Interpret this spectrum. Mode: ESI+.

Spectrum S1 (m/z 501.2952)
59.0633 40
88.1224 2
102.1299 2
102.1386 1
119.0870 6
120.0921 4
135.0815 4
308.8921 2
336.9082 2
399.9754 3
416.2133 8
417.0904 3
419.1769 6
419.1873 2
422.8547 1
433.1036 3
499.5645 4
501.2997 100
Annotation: Ion formula probably C28H41N2O6+. Another ion of the same compound would help confirm this. RT 81 s.

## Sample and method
Organism or sample type: Homo sapiens
Study design: Human vitreous was collected during surgery from patients with different eye diseases and profiled for amino acids and lipids. The design compares diagnosis groups: epiretinal membrane, proliferative diabetic retinopathy and retinal detachment. No treatments were applied.
Material: vitreous body
Method: positive mode
Clinical group: proliferative diabetic retinopathy
Project: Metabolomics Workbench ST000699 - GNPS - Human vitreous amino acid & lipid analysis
